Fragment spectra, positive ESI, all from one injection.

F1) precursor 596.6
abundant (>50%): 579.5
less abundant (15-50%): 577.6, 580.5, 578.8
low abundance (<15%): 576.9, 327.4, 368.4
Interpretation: Reads as inorganic or metal-containing ion. Eluted at 15.9 min.

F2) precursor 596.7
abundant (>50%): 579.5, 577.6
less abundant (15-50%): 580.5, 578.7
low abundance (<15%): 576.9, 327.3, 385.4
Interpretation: Reads as inorganic or metal-containing ion. Eluted at 16.0 min.

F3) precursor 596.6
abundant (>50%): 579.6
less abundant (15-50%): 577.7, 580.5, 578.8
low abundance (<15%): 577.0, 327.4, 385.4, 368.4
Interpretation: Reads as inorganic or metal-containing ion. Eluted at 16.3 min.

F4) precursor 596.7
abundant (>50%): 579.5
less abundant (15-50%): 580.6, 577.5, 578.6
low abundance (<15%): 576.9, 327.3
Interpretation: Reads as inorganic or metal-containing ion. Eluted at 16.6 min.

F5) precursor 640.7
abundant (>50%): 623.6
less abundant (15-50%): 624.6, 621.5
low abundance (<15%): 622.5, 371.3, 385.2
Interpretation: Reads as inorganic or metal-containing ion. Eluted at 19.6 min.

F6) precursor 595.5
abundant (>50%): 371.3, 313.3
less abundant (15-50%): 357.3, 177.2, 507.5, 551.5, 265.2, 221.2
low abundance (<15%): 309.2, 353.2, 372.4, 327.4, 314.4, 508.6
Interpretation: Tentative composition C37H71O5+. Eluted at 19.7 min.

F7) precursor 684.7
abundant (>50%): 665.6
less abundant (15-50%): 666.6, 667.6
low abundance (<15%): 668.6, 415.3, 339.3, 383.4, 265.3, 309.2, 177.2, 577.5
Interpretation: Reads as inorganic or metal-containing ion. Eluted at 21.2 min.

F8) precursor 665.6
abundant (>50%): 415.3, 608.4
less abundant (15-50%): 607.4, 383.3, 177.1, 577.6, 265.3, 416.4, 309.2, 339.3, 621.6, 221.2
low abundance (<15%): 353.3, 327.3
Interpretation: Tentative composition C42H81O5+. Eluted at 21.5 min.

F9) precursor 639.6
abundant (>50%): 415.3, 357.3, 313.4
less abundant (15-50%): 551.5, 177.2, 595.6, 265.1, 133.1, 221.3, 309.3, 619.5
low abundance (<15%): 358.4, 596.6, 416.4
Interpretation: Tentative composition C39H75O6+. Eluted at 21.7 min.

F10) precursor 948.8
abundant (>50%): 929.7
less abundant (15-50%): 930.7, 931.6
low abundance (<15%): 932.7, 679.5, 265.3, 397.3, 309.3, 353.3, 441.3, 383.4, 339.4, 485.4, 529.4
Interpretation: Tentative composition C61H106NO6+. A better scan would help confirm this. Eluted at 30.0 min.

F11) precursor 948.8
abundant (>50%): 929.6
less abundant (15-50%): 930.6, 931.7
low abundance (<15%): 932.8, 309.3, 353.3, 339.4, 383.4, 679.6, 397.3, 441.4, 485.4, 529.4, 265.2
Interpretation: Tentative composition C61H106NO6+. A better scan would help confirm this. Eluted at 30.0 min.

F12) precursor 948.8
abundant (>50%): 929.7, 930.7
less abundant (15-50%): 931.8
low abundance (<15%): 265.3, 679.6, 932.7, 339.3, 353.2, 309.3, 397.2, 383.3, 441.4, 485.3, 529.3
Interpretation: Tentative composition C61H106NO6+. A better scan would help confirm this. Eluted at 30.1 min.

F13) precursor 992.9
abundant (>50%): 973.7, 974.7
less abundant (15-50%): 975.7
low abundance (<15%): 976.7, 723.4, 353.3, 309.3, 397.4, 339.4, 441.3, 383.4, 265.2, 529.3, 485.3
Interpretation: Tentative composition C64H114NO6+. Eluted at 31.8 min.

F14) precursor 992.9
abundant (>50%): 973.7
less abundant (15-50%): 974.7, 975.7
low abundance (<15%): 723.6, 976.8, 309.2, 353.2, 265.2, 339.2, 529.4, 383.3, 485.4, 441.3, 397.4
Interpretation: Tentative composition C64H114NO6+. Eluted at 32.0 min.

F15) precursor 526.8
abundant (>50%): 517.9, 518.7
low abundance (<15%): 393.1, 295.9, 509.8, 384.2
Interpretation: Reads as inorganic or metal-containing ion. Eluted at 34.1 min.

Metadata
Source: Natrarchaeobius haloalkaliphilus
Mass spectrometer: LTQ XL
Preparation in this study: Freeze-dried biomass extracted by modified Bligh-Dyer, redissolved in hexane:isopropanol:water, analysed by normal-phase HPLC-ion trap MS (LTQ XL).
Material: archaeal biomass lipid extract
Setting: hypersaline lake isolate
Dataset: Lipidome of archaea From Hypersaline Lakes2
